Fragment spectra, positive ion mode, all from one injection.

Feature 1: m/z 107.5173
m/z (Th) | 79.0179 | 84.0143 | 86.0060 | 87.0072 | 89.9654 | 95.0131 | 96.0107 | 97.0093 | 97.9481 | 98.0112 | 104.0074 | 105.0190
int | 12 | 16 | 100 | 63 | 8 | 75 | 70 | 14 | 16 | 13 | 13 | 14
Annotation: No annotation. RT = 894 s

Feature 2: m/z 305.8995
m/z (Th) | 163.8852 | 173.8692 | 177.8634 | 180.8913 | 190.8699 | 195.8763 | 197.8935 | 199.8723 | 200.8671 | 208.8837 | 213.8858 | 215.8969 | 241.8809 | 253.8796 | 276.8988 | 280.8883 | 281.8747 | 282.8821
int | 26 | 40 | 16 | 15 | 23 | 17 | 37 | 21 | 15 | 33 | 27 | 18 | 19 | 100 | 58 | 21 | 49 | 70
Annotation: Likely inorganic or metal-containing ion. Confidence 0.80. RT = 896 s

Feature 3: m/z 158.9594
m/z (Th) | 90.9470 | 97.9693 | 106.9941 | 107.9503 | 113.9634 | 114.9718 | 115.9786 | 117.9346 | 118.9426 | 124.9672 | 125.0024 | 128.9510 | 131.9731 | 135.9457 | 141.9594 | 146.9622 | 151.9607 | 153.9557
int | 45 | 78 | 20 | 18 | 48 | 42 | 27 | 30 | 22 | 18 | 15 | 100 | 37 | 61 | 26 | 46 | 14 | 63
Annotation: Likely inorganic or metal-containing ion. Confidence 0.80. RT = 899 s

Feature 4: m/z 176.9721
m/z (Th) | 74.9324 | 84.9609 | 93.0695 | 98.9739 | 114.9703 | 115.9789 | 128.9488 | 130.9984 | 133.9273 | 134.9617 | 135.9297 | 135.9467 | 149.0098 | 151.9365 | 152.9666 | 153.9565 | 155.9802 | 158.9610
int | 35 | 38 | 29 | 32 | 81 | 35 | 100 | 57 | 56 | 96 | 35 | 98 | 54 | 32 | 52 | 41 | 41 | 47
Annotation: Ion formula probably CH7O6P2+. A better scan would help confirm this. Much of the strong signal is not assigned to this ion. RT = 901 s

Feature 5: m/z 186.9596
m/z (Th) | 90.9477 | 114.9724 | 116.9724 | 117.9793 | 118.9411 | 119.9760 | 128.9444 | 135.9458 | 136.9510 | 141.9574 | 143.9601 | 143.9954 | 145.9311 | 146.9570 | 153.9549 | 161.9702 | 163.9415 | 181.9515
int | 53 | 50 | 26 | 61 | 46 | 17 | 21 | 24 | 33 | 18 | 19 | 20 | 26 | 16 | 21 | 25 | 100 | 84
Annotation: Likely inorganic or metal-containing ion. Confidence 0.80. RT = 901 s

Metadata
Source: Mus musculus
Mass spectrometer: maXis
Project: CalTech murine model autism study
Keywords: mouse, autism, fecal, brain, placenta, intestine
